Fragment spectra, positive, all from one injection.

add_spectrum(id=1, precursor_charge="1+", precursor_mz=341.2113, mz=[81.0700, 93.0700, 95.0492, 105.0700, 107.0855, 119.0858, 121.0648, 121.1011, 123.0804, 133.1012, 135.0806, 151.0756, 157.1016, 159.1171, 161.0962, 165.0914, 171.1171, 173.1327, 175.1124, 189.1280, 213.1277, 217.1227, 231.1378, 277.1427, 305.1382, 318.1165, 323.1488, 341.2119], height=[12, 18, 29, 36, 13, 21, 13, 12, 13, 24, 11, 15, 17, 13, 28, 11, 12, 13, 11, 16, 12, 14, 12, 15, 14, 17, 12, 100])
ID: Fragments with one fitting formula: 173.1327 C13H17+, 171.1171 C13H15+, 165.0914 C10H13O2+, 159.1171 C12H15+, 151.0756 C9H11O2+, 135.0806 C9H11O+, 123.0804 C8H11O+, 121.1011 C9H13+, 121.0648 C8H9O+, 119.0858 C9H11+, 107.0855 C8H11+, 105.0700 C8H9+, 95.0492 C6H7O+, 93.0700 C7H9+, 81.0700 C6H9+. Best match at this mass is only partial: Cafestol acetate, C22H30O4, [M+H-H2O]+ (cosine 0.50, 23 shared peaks). Retention 367 s.

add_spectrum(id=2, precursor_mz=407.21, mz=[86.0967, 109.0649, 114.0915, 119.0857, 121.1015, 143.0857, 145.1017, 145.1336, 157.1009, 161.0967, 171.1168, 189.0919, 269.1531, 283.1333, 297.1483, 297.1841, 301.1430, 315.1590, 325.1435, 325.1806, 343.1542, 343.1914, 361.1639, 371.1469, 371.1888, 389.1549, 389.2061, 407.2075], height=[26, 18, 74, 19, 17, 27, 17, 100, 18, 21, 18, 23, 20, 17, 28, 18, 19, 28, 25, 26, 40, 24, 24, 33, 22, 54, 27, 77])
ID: Fragments with one fitting formula: 171.1168 C13H15+, 145.1336 C7H17N2O+, 143.0857 C11H11+, 121.1015 C9H13+, 119.0857 C9H11+, 114.0915 C6H12NO+, 109.0649 C7H9O+, 86.0967 C5H12N+. Often a marker: 86.0967 (leucine or isoleucine immonium); isomers are possible. Retention 369 s.

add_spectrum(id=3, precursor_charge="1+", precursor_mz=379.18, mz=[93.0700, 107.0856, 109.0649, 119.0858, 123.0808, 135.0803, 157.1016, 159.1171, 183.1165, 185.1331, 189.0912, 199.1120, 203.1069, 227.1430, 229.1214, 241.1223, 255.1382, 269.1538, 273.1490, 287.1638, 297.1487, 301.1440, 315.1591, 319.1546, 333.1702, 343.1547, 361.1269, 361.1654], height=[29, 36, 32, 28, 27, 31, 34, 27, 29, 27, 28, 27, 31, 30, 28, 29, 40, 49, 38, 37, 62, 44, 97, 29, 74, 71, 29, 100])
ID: Reads as calcium adduct ion (CaC16H34NO4Cl+). Retention 367 s.

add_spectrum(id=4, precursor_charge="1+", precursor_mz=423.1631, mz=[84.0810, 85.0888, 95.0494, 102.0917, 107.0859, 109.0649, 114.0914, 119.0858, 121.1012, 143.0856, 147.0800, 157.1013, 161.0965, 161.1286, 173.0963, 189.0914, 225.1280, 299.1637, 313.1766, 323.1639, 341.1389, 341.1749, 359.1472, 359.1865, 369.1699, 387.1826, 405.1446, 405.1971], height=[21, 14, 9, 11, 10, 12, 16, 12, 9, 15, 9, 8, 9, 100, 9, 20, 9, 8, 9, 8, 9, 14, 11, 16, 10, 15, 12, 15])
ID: Fragments with one fitting formula: 161.1286 C7H17N2O2+, 143.0856 C11H11+, 121.1012 C9H13+, 119.0858 C9H11+, 114.0914 C6H12NO+, 109.0649 C7H9O+, 107.0859 C8H11+, 102.0917 C5H12NO+, 95.0494 C6H7O+, 84.0810 C5H10N+. Often a marker: 84.0810 (lysine or pipecolate immonium); isomers are possible. Retention 374 s.

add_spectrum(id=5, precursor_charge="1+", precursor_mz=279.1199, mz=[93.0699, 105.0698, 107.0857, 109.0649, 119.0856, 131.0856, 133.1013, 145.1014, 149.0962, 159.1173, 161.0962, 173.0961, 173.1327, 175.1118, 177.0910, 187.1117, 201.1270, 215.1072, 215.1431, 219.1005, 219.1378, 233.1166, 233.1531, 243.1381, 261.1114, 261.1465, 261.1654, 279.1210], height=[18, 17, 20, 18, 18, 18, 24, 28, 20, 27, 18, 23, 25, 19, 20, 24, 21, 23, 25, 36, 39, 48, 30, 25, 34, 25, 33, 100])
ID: Fragments with one fitting formula: 149.0962 C10H13O+, 119.0856 C9H11+, 109.0649 C7H9O+, 107.0857 C8H11+, 105.0698 C8H9+, 93.0699 C7H9+. Retention 371 s.

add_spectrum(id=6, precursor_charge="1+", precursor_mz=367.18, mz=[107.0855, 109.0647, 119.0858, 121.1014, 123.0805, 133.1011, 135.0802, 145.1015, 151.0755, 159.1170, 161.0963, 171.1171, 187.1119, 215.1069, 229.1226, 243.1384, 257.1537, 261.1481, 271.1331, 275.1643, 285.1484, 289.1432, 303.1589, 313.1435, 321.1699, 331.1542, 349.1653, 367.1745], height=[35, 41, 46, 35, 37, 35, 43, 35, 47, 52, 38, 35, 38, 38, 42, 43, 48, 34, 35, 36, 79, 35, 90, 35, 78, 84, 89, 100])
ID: Reads as calcium adduct ion (CaC18H31O5+). Retention 366 s.

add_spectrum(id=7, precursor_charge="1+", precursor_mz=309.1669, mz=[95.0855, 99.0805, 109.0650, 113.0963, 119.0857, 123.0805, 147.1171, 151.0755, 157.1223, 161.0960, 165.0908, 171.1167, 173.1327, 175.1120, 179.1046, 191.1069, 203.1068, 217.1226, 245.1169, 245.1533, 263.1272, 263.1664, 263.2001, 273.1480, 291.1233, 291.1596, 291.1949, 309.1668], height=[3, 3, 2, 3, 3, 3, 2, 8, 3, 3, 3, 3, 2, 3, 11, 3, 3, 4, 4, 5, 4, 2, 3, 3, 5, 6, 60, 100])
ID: Fragments with one fitting formula: 123.0805 C8H11O+, 113.0963 C7H13O+, 99.0805 C6H11O+. Retention 366 s.

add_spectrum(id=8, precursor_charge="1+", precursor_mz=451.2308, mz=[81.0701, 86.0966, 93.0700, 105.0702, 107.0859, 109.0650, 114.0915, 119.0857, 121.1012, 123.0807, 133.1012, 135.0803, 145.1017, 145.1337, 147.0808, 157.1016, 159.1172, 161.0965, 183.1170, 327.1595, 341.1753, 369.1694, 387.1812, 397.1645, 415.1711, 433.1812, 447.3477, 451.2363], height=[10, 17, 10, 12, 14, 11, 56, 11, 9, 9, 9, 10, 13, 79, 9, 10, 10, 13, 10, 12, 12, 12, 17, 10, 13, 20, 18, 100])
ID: Fragments with one fitting formula: 159.1172 C12H15+, 145.1337 C7H17N2O+, 135.0803 C9H11O+, 123.0807 C8H11O+, 121.1012 C9H13+, 119.0857 C9H11+, 114.0915 C6H12NO+, 109.0650 C7H9O+, 107.0859 C8H11+, 105.0702 C8H9+, 93.0700 C7H9+, 86.0966 C5H12N+, 81.0701 C6H9+. Often a marker: 86.0966 (leucine or isoleucine immonium); isomers are possible. Retention 370 s.

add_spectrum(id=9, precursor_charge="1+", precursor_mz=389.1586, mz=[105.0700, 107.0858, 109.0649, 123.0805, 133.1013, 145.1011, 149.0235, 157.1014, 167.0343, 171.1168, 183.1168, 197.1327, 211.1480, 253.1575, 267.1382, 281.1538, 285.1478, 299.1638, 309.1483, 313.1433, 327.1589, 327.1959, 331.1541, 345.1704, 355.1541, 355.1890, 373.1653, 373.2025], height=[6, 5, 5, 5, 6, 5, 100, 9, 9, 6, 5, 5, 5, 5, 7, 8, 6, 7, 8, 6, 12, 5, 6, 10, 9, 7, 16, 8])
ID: Fragments with one fitting formula: 171.1168 C13H15+, 109.0649 C7H9O+, 107.0858 C8H11+, 105.0700 C8H9+. Retention 375 s.

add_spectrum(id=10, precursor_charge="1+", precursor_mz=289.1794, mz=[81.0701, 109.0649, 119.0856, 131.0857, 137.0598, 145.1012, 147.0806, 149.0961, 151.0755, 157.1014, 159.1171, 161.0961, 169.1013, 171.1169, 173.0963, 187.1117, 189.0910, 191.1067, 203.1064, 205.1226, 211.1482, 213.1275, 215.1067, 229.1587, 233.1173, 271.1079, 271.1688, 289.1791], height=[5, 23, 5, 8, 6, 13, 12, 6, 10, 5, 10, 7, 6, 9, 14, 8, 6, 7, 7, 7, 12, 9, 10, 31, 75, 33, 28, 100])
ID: Fragments with one fitting formula: 171.1169 C13H15+, 169.1013 C13H13+, 159.1171 C12H15+, 151.0755 C9H11O2+, 149.0961 C10H13O+, 131.0857 C10H11+, 119.0856 C9H11+, 109.0649 C7H9O+, 81.0701 C6H9+. Retention 369 s.

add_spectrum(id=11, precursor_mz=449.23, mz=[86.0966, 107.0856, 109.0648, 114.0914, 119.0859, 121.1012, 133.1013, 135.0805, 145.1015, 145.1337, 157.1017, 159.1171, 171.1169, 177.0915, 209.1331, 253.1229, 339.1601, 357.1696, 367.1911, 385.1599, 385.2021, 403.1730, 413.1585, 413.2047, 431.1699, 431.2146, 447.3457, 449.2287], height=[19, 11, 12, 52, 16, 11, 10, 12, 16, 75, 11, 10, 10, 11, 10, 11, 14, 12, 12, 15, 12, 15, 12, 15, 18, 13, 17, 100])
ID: Fragments with one fitting formula: 171.1169 C13H15+, 159.1171 C12H15+, 145.1337 C7H17N2O+, 135.0805 C9H11O+, 121.1012 C9H13+, 119.0859 C9H11+, 114.0914 C6H12NO+, 109.0648 C7H9O+, 107.0856 C8H11+, 86.0966 C5H12N+. Often a marker: 86.0966 (leucine or isoleucine immonium); isomers are possible. Retention 371 s.

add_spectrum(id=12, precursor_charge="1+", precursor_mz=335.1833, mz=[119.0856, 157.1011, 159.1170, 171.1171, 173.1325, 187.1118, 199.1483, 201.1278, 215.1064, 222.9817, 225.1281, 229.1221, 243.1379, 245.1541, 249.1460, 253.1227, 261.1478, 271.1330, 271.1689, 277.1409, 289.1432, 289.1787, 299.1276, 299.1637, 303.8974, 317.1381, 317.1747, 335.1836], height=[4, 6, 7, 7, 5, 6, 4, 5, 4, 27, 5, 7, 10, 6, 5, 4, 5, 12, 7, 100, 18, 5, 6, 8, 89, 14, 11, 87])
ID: Fragments with one fitting formula: 171.1171 C13H15+, 159.1170 C12H15+. Retention 370 s.

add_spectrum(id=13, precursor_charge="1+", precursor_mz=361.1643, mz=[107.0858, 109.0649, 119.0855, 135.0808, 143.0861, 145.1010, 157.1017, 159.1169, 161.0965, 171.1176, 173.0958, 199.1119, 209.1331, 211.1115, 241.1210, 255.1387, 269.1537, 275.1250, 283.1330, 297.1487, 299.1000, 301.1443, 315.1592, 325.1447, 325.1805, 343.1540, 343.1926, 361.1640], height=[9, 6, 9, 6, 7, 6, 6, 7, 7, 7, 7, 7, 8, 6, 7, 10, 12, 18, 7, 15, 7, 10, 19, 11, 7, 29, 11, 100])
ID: Fragments with one fitting formula: 159.1169 C12H15+, 143.0861 C11H11+, 135.0808 C9H11O+, 119.0855 C9H11+, 109.0649 C7H9O+, 107.0858 C8H11+. Retention 363 s.

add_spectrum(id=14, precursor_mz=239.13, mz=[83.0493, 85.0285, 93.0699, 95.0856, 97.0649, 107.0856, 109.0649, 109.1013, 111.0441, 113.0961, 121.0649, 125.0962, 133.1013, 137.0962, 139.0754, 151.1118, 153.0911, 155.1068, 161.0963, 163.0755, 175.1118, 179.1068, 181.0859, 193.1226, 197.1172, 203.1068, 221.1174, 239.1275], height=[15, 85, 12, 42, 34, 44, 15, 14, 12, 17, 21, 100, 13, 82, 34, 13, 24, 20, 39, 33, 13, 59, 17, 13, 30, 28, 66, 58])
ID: Fragments with one fitting formula: 109.1013 C8H13+, 107.0856 C8H11+, 95.0856 C7H11+, 93.0699 C7H9+. Retention 375 s.

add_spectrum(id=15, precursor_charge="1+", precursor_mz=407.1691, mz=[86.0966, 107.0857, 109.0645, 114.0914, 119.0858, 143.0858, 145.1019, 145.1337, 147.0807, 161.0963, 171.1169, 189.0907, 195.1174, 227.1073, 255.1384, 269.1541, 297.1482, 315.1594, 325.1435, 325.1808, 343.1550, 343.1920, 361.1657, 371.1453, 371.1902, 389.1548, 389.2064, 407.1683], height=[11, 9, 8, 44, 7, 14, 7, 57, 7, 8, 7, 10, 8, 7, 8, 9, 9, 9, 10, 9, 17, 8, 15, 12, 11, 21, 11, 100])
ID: Reads as metal adduct ion. Retention 369 s.

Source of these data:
Source given for the study: environmental samples
Acquired on: Q Exactive
Preparation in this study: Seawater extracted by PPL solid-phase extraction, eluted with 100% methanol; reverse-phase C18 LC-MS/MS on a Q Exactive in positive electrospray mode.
This injection: latitude and longitude as deposited: 34.85 N, 121.41 W; method: C18 reverse phase, positive ESI, Q Exactive; material: seawater dissolved organic matter; extract: PPL solid-phase extraction, methanol elution
Data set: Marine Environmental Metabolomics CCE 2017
